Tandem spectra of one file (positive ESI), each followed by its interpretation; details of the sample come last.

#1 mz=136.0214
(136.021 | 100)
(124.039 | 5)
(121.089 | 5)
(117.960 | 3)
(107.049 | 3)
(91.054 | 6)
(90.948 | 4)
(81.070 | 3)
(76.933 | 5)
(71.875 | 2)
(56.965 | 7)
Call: Tentative composition C7H6NS+. This scan alone may not settle the call. It comes off at 61 s.

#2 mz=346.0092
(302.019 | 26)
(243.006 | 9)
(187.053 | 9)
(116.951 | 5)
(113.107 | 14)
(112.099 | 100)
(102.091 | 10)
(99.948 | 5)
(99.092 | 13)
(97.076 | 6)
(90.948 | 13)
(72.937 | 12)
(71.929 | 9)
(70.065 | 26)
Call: Precursor loses CO2 to 302.019. Low-mass fragments fit 113.107 C6H13N2+, 102.091 C5H12NO+, 99.092 C5H11N2+, 97.076 C5H9N2+, 70.065 C4H8N+. It comes off at 64 s.

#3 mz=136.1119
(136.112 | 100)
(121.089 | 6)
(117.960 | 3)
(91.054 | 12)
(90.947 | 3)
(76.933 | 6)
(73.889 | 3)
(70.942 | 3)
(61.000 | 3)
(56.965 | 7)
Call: Composition C9H14N+; not identified further. It comes off at 59 s.

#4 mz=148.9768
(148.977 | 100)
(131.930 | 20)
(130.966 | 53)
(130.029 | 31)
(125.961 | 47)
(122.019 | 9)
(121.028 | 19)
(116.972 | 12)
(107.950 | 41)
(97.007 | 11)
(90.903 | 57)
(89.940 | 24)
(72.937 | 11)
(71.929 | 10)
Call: Likely inorganic or metal-containing ion. Confidence 0.80. It comes off at 65 s.

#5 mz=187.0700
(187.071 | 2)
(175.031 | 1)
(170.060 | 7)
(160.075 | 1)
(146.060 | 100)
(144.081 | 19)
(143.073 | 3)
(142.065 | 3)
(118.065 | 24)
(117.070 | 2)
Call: Low-mass fragments fit 118.065 C8H8N+. It comes off at 63 s.

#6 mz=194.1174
(194.117 | 100) [C11H16NO2+ precursor]
(188.924 | 1)
(176.107 | 2)
(136.047 | 3)
(135.044 | 65) [C8H7O2+]
(107.049 | 3) [C7H7O+]
(71.952 | 1)
(58.066 | 20) [C3H8N+]
Call: Tentatively (4-carboxyphenyl)methyl-trimethylazanium, C[N+](C)(C)Cc1ccc(C(=O)O)cc1 or a related isomer (C11H16NO2, [M]+). Confidence 0.52. It comes off at 67 s.
Candidates for C11H16NO2 [M]+, with the chance of each: (4-carboxyphenyl)methyl-trimethylazanium, C[N+](C)(C)Cc1ccc(C(=O)O)cc1 39% | (3-carboxyphenyl)methyl-trimethylazanium, C[N+](C)(C)Cc1cccc(C(=O)O)c1 6% | other 55%

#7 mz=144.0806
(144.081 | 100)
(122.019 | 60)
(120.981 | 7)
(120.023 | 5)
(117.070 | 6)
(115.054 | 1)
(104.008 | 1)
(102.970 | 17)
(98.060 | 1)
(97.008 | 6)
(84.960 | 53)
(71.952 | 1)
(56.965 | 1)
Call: Tentative composition C10H10N+. May be an in-source fragment. Some main peaks are unassigned, so the spectrum may be mixed. It comes off at 62 s.

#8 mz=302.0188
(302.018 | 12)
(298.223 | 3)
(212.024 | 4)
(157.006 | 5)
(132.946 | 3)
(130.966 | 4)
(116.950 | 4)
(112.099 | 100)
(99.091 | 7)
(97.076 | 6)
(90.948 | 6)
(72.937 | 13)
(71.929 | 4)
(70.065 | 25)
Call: Low-mass fragments fit 99.091 C5H11N2+, 97.076 C5H9N2+, 70.065 C4H8N+. It comes off at 65 s.

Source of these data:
Organism or sample type: Homo sapiens
MS platform: Q Exactive
Sample metadata: method: C18 positive mode Q Exactive; sampling clock time: 8:05; material: blood plasma; time: Visit2; extract: methanol-water (4:1); clinical group: healthy baseline
Study: ONR Primary - Human-Plasma
Tags: GNPS, metabolomics, sleep, humans
